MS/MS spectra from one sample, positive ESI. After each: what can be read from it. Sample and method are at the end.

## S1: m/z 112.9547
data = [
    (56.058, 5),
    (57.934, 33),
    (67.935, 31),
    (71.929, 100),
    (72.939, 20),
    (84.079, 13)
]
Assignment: Likely inorganic or metal-containing ion.

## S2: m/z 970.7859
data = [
    (71.050, 21, "C4H7O+"),
    (71.087, 44),
    (95.085, 35, "C7H11+"),
    (100.114, 26),
    (131.085, 22, "C10H11+"),
    (135.115, 17),
    (140.068, 72),
    (147.117, 43, "C11H15+"),
    (149.094, 15),
    (163.149, 33, "C12H19+"),
    (183.120, 19),
    (187.143, 18),
    (201.159, 10),
    (203.172, 17),
    (211.143, 29),
    (225.123, 11),
    (227.180, 48, "C17H23+"),
    (249.250, 17),
    (269.227, 28, "C20H29+"),
    (283.197, 20),
    (339.284, 16),
    (491.305, 11),
    (573.491, 16),
    (623.496, 45),
    (625.518, 85, "C41H69O4+"),
    (649.514, 46, "C43H69O4+"),
    (661.421, 19),
    (671.505, 11, "C45H67O4+"),
    (697.513, 13, "C47H69O4+"),
    (766.797, 25),
    (897.647, 35),
    (902.723, 93, "C58H96NO6+ (C5H8 lost)"),
    (903.725, 28),
    (925.711, 22),
    (953.750, 59, "C63H101O6+ (NH3 lost)"),
    (970.775, 100, "precursor")
]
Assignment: Ion formula probably C63H104NO6+. Likely class: Glycerolipids.

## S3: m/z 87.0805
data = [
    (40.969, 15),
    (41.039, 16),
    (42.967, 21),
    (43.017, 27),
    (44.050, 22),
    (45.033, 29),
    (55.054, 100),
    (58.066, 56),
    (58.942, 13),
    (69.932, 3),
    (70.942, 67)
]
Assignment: C5H11O+; most likely C5H10O as [M+H]+. No structure assigned. Some main peaks are unassigned, so the spectrum may be mixed.

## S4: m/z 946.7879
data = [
    (71.084, 23),
    (90.091, 19),
    (95.084, 11, "C7H11+"),
    (121.100, 11, "C9H13+"),
    (137.131, 19),
    (143.087, 11),
    (167.142, 11, "C11H19O+"),
    (175.149, 10),
    (183.116, 15, "C14H15+"),
    (204.182, 11),
    (226.944, 13),
    (263.227, 13),
    (269.186, 10),
    (269.222, 12),
    (296.239, 17, "C21H30N+"),
    (313.251, 13, "C22H33O+"),
    (337.267, 28),
    (339.295, 11),
    (492.930, 13),
    (537.385, 15),
    (566.882, 20),
    (574.486, 11, "C36H64NO4+"),
    (599.500, 48, "C39H67O4+"),
    (600.498, 13, "C38H66NO4+"),
    (623.503, 10, "C41H67O4+"),
    (625.525, 28),
    (647.465, 13, "C42H63O5+"),
    (649.519, 46, "C43H69O4+"),
    (651.524, 10),
    (664.580, 13),
    (673.516, 12, "C45H69O4+"),
    (811.623, 9),
    (878.735, 40, "C60H96NO3+ (CH8O3 lost)"),
    (879.755, 12),
    (929.760, 13, "C61H101O6+ (NH3 lost)"),
    (946.787, 100, "precursor")
]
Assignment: Ion formula probably C61H104NO6+. Likely class: Glycerolipids.

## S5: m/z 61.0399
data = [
    (43.030, 8),
    (44.013, 100, "CH2NO+ (NH3 lost)"),
    (44.051, 22),
    (45.053, 24),
    (61.039, 5, "precursor")
]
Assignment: Ion formula probably CH5N2O+.
Possible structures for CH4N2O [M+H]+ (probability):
  0.45 Urea, NC(N)=O
  0.55 not listed

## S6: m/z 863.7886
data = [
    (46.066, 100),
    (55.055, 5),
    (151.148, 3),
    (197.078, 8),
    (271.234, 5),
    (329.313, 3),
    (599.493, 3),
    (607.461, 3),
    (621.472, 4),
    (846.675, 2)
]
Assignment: Low-mass fragments fit 55.055 C4H7+, 46.066 C2H8N+.

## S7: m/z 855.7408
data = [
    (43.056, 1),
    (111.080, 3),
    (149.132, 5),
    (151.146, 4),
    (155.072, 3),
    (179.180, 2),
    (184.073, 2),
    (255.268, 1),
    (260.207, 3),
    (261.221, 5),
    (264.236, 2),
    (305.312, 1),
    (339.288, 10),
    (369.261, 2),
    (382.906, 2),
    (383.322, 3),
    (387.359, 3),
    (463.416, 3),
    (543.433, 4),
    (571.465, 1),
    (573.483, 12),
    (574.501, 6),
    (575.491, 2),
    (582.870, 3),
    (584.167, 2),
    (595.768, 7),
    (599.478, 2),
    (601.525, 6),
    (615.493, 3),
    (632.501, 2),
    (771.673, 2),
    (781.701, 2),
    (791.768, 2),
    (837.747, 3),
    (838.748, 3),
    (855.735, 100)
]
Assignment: Ion formula probably C55H99O6+.

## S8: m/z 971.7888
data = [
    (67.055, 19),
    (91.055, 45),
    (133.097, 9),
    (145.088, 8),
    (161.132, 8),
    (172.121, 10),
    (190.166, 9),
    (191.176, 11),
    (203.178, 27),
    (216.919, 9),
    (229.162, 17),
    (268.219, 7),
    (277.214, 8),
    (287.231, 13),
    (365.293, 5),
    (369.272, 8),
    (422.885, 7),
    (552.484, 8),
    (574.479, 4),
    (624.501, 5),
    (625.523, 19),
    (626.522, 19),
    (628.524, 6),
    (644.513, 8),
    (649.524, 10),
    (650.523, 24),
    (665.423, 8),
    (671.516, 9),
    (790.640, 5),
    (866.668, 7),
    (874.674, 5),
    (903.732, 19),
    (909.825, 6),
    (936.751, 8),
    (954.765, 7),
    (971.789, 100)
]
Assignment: Losses from the precursor: NH3 to 954.765, H2O + NH3 to 936.751. Low-mass fragments fit 161.132 C12H17+, 91.055 C7H7+, 67.055 C5H7+. Often a marker: 91.055 (benzyl or tropylium); isomers are possible.

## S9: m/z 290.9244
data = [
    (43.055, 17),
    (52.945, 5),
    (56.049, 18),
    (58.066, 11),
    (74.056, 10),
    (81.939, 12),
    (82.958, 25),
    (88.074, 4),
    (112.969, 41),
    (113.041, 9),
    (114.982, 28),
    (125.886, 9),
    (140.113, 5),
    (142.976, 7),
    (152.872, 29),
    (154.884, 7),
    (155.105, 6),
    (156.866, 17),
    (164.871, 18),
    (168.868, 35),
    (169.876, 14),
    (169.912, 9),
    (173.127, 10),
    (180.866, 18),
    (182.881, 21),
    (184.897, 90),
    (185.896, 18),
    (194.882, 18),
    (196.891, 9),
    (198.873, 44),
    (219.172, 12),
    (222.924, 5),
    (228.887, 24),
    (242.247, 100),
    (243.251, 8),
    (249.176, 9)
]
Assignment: Low-mass fragments fit 58.066 C3H8N+, 56.049 C3H6N+, 43.055 C3H7+.

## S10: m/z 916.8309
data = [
    (46.065, 3),
    (55.054, 2),
    (83.084, 2),
    (86.096, 4),
    (88.111, 15, "C5H14N+"),
    (100.112, 100, "C6H14N+"),
    (101.113, 2),
    (362.926, 3),
    (601.516, 4),
    (603.526, 3),
    (780.545, 3),
    (881.891, 2)
]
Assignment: Ion formula probably C58H110NO6+.

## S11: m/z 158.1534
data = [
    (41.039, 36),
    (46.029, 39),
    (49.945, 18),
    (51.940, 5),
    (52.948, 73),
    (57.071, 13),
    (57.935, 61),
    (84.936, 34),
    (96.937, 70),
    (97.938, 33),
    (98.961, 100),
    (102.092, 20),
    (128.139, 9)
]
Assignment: Ion formula probably C9H20NO+. The call may need more than this one scan. Some main peaks are unassigned, so the spectrum may be mixed.

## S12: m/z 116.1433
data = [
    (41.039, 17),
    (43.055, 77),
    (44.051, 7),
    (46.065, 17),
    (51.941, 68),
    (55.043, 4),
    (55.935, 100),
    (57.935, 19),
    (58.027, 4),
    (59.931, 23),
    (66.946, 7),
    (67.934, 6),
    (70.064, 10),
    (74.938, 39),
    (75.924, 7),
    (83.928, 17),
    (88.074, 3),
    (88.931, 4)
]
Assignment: C7H18N+; most likely C7H17N as [M+H]+. No structure assigned. Some main peaks are unassigned, so the spectrum may be mixed.

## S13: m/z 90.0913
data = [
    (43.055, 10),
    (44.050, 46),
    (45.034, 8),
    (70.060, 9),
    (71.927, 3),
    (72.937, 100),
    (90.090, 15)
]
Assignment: C4H12NO+; most likely C4H11NO as [M+H]+. No structure assigned. Some main peaks are unassigned, so the spectrum may be mixed.

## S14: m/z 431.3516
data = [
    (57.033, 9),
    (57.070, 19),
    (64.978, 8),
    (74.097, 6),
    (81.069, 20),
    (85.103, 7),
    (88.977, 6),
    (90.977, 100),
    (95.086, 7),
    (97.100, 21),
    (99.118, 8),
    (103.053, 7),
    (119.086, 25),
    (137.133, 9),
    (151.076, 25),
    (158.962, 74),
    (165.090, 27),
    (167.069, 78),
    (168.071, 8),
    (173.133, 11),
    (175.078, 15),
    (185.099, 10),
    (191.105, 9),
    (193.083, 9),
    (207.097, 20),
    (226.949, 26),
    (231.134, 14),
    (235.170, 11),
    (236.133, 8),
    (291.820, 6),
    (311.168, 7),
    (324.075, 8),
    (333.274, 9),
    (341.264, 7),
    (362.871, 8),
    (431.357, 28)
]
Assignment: Low-mass fragments fit 137.133 C10H17+, 119.086 C9H11+, 99.118 C7H15+, 97.100 C7H13+, 95.086 C7H11+, 74.097 C4H12N+, 57.070 C4H9+, 57.033 C3H5O+.

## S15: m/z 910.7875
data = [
    (46.066, 57),
    (158.964, 4),
    (161.132, 2),
    (163.143, 3),
    (197.073, 5),
    (201.125, 3),
    (283.016, 5),
    (343.019, 4),
    (539.061, 3),
    (552.770, 2),
    (563.505, 4),
    (587.537, 5, "C39H71O3+"),
    (601.511, 4),
    (606.088, 2),
    (627.514, 2),
    (629.532, 3),
    (650.519, 1),
    (651.531, 2),
    (652.250, 1),
    (668.523, 2),
    (728.912, 4),
    (770.818, 2),
    (780.553, 2),
    (840.712, 4, "C53H94NO6+ (C5H10 lost)"),
    (842.734, 2),
    (843.053, 2),
    (865.687, 9),
    (910.790, 100, "precursor")
]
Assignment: Ion formula probably C58H104NO6+.

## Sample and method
Source: Homo sapiens
Instrument: 6545 Q-TOF LC/MS
Data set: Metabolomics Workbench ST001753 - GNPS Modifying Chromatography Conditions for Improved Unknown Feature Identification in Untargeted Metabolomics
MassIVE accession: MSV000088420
